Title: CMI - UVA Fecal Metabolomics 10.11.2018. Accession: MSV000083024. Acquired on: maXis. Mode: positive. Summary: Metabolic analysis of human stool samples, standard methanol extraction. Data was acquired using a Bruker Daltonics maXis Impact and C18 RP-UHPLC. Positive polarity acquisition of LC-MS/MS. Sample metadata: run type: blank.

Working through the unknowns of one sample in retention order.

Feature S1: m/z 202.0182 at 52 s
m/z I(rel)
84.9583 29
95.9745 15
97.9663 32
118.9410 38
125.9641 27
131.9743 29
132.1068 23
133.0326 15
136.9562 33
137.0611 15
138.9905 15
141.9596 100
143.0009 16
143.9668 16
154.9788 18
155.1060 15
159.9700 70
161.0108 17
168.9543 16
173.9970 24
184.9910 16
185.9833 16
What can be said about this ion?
Mass differences fit NH3 to 184.9910, C3H6 to 159.9700. Formula: undetermined. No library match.

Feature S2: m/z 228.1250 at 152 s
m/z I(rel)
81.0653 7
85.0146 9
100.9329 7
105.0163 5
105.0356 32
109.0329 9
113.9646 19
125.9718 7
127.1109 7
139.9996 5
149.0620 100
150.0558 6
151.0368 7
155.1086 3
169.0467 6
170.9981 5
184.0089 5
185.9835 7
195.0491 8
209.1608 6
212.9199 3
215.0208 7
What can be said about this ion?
Tentative composition C11H18NO4+. This ion alone may not settle the call. Some main peaks are unassigned, so the spectrum may be mixed.

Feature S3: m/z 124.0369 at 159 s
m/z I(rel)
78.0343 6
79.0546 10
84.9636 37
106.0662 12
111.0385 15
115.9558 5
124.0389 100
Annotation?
Formula: undetermined. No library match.

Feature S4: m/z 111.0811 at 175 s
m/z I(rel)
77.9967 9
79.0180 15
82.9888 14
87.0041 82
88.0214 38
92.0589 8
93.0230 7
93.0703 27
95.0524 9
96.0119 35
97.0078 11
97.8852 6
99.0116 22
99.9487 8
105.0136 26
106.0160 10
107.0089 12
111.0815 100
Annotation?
Tentative composition C7H11O+. A better scan would help confirm this. Some main peaks are unassigned, so the spectrum may be mixed.

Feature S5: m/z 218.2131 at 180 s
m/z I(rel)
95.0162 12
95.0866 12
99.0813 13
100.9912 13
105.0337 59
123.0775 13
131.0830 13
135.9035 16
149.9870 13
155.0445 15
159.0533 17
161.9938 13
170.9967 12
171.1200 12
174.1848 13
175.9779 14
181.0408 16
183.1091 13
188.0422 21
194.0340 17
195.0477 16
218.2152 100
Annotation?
Formula: undetermined. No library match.

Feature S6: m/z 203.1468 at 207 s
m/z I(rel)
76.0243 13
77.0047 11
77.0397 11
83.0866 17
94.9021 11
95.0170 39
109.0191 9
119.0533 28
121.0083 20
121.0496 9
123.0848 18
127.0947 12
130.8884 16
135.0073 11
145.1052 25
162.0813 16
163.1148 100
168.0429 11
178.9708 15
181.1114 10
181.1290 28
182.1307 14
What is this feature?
Tentative composition C11H23OS+. This spectrum alone may not be enough to confirm it.

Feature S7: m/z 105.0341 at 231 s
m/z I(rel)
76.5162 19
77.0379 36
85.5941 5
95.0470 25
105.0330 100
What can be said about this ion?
Tentative composition C7H5O+. A better scan would help confirm this.

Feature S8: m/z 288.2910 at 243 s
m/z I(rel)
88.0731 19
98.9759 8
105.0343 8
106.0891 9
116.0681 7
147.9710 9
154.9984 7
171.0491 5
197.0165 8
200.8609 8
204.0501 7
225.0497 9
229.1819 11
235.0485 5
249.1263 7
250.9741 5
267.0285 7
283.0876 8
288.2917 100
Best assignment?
Tentative composition C17H38NO2+.

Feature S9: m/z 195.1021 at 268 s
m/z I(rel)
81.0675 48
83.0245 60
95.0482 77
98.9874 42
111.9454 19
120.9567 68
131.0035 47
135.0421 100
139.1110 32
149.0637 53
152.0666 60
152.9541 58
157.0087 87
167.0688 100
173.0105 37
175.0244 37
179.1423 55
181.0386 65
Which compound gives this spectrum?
Tentative composition C11H15O3+. Some main peaks are unassigned, so the spectrum may be mixed.

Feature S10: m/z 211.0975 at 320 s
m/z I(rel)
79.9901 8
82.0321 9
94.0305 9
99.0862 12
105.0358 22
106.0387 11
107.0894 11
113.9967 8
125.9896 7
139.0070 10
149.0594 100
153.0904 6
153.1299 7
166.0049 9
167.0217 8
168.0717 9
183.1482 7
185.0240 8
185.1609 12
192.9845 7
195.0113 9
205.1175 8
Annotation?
Likely 2-(2-Hydroxyethoxy)ethyl benzoate, O=C(OCCOCCO)c1ccccc1 (C11H14O4, [M+H]+).
Structure candidates for C11H14O4 [M+H]+, most likely first: 2-(2-Hydroxyethoxy)ethyl benzoate, O=C(OCCOCCO)c1ccccc1: 0.72; not listed: 0.28
Peak assignments: 149.0594 = C9H9O2+ (loss of C2H6O2); 153.0904 = C9H13O2+ (loss of C2H2O2)

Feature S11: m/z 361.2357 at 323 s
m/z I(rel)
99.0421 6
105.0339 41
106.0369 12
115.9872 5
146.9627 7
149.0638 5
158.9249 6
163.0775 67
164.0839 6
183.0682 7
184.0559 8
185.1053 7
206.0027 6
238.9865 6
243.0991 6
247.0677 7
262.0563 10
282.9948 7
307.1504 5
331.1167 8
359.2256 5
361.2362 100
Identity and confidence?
Tentative composition C22H33O4+. This spectrum alone may not be enough to confirm it.

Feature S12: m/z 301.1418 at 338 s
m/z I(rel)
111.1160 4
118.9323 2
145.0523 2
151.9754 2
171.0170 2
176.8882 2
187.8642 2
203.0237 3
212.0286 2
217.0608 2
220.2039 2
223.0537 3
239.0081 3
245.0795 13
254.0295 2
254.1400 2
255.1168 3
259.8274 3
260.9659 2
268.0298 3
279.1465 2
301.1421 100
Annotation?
Tentative composition C16H22NaO4+.

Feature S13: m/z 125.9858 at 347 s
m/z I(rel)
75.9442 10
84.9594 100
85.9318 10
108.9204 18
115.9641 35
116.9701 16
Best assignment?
Likely inorganic or metal-containing ion.

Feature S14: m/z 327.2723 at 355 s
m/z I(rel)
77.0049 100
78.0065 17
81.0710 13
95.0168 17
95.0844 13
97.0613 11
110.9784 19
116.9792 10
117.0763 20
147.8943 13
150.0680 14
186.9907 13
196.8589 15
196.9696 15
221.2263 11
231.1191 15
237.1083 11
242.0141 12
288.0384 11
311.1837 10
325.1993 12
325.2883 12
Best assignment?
By mass alone: 81.0710 C6H9+. Formula: undetermined. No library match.

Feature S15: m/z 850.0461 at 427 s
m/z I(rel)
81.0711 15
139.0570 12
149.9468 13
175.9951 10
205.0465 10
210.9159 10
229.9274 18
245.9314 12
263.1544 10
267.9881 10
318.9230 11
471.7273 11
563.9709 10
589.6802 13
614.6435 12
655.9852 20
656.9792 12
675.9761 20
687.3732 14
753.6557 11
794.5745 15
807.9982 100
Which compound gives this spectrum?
Mass differences fit C3H6 to 807.9982. By mass alone: 81.0711 C6H9+. Formula: undetermined. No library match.

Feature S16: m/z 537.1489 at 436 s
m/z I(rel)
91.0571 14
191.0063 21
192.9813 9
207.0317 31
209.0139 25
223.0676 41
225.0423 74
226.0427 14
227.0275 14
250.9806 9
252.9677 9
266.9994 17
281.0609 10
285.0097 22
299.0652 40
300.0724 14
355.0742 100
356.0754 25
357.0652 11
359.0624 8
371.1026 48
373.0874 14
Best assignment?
Likely siloxane background ion.

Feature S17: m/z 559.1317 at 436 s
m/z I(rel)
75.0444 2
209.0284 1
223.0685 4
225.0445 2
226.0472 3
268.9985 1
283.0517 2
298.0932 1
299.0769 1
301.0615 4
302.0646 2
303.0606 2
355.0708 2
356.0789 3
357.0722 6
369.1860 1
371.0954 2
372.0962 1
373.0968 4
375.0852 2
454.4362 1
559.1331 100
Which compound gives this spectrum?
By mass alone: 75.0444 C3H7O2+. Formula: undetermined. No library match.

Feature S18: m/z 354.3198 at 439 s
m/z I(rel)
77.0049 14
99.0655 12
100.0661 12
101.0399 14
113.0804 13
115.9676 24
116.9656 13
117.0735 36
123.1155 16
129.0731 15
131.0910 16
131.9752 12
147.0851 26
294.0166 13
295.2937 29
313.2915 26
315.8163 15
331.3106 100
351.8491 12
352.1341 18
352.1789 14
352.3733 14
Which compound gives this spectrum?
By mass alone: 101.0399 C8H5+, 99.0655 C3H7N4+. Formula: undetermined. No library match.

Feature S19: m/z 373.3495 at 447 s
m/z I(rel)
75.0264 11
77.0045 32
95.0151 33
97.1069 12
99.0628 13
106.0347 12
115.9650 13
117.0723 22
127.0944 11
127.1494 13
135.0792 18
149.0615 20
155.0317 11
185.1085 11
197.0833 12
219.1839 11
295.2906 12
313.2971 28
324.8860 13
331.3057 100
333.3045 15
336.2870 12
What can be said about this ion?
By mass alone: 127.1494 C9H19+. Formula: undetermined. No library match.

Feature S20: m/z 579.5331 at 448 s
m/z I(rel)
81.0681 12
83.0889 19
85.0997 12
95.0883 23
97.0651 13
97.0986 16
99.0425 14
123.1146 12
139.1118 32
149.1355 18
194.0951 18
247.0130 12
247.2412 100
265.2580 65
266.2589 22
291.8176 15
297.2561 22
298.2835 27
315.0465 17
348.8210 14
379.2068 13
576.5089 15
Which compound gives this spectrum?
Tentative composition C37H71O4+. A better scan would help confirm this. Some main peaks are unassigned, so the spectrum may be mixed.

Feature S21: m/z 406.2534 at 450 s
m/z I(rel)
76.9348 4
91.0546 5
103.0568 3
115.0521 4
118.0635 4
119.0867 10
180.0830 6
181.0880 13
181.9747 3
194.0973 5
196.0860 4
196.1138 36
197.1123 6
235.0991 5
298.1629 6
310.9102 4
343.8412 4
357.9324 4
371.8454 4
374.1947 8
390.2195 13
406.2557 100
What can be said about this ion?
Likely diAMS, CC(C)(c1ccccc1)c1ccc(Nc2ccc(C(C)(C)c3ccccc3)cc2)cc1 (C30H31N, [M+H]+).
Structure candidates for C30H31N [M+H]+, most likely first: diAMS, CC(C)(c1ccccc1)c1ccc(Nc2ccc(C(C)(C)c3ccccc3)cc2)cc1: 0.85; not listed: 0.15
Peak assignments: 91.0546 = C7H7+; 119.0867 = C9H11+; 181.0880 = C13H11N+•; 194.0973 = C14H12N+; 196.1138 = C14H14N+; 390.2195 = C29H28N+ (loss of CH4); 406.2557 = precursor

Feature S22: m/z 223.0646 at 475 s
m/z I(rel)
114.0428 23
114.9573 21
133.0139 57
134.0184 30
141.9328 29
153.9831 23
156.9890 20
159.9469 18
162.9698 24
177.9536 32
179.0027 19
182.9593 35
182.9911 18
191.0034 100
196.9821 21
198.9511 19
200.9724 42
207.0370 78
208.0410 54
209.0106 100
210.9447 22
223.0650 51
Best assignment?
Formula: undetermined. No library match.
